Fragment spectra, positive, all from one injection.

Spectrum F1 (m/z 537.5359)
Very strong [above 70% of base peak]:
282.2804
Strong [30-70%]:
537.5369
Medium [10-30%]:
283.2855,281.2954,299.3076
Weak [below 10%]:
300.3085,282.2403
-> Tentatively N-[2-(hexadecanoylamino)ethyl]hexadecanamide, CCCCCCCCCCCCCCCC(=O)NCCNC(=O)CCCCCCCCCCCCCCC or a related isomer (C34H68N2O2, [M+H]+). Estimated probability 0.67. Retention time: 627 s.
Candidates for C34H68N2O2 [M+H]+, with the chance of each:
N-[2-(hexadecanoylamino)ethyl]hexadecanamide, CCCCCCCCCCCCCCCC(=O)NCCNC(=O)CCCCCCCCCCCCCCC, p=67%
none of these, p=33%
Annotated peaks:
281.2954 C18H37N2+
282.2804 C18H36NO+
537.5369 C34H69N2O2+ (precursor)

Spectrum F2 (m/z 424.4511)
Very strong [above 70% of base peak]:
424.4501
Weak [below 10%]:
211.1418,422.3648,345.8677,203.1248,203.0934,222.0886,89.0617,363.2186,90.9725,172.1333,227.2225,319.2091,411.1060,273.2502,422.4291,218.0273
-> Ion formula probably C28H58NO+. This scan alone may not settle the call. Retention time: 598 s.

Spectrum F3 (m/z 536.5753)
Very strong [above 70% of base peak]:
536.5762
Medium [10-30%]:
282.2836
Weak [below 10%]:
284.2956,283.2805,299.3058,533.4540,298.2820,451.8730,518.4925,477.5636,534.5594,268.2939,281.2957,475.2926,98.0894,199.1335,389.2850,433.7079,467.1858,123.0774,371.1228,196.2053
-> Ion formula probably C36H74NO+. Retention time: 567 s.

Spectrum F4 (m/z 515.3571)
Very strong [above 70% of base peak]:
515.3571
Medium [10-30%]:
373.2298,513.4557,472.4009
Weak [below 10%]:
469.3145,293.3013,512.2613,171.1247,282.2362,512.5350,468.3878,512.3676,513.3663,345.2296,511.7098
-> Ion formula probably C28H51O8+. This scan alone may not settle the call. Retention time: 606 s.

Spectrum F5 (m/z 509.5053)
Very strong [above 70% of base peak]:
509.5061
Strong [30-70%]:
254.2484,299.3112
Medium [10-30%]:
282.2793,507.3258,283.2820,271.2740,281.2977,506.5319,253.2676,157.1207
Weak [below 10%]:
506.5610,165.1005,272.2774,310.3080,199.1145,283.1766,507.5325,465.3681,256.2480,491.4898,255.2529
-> Ion formula probably C32H65N2O2+. This scan alone may not settle the call. Retention time: 581 s.

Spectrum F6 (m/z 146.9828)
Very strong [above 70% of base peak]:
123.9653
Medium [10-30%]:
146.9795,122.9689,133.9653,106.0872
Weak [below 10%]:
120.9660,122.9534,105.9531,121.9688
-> Likely inorganic or metal-containing ion. Estimated probability 0.80. Retention time: 611 s.

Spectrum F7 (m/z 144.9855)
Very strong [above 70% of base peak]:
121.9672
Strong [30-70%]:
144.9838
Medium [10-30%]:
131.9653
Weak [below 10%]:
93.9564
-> Likely inorganic or metal-containing ion. This scan alone may not settle the call. Estimated probability 0.53. Retention time: 631 s.

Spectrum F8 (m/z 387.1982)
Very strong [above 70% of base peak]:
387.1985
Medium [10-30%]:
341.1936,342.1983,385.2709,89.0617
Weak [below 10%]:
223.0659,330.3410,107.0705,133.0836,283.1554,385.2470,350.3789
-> Precursor loses CH2O2 to 341.1936. Low-mass fragments fit 107.0705 C4H11O3+. Formula: undetermined. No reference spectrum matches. Retention time: 581 s.

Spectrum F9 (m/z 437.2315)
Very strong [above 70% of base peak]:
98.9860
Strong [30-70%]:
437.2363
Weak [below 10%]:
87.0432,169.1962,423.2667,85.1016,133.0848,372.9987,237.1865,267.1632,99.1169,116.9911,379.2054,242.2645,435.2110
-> Low-mass fragments fit 87.0432 C4H7O2+, 85.1016 C6H13+. Formula: undetermined. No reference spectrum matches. Retention time: 612 s.

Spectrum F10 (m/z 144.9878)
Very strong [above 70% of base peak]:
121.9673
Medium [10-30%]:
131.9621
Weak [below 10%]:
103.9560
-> Likely inorganic or metal-containing ion. Estimated probability 0.80. Retention time: 603 s.

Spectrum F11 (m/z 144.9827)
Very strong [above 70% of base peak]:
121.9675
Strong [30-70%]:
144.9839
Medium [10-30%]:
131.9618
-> The ion is C5H2N2NaS+. Some main peaks are unassigned, so the spectrum may be mixed. Retention time: 604 s.

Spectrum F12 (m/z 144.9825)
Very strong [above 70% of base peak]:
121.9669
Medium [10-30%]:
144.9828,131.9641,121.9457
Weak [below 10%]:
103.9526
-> Likely inorganic or metal-containing ion. Estimated probability 0.80. Retention time: 574 s.

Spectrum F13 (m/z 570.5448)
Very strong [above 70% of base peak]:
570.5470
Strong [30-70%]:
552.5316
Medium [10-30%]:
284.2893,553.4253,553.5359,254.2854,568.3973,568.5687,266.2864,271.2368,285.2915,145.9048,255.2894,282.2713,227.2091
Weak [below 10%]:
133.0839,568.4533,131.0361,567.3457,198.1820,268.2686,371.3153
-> Ion formula probably C35H72NO4+. This scan alone may not settle the call. Retention time: 579 s.

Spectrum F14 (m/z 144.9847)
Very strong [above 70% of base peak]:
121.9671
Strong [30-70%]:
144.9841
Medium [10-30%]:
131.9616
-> Likely inorganic or metal-containing ion. This scan alone may not settle the call. Estimated probability 0.54. Retention time: 591 s.

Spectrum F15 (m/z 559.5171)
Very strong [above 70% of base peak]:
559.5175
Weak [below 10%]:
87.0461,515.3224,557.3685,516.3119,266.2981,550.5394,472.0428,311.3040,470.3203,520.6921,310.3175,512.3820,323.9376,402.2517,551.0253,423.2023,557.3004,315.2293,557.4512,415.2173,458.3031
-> Ion formula probably C34H68N2NaO2+. Another ion of the same compound would help confirm this. Retention time: 627 s.

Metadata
Sample origin: Homo sapiens
Mass spectrometer: maXis
Study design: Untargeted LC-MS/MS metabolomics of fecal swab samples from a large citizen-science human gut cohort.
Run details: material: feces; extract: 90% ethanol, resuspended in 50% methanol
Data set: AmericanGut3K dataset
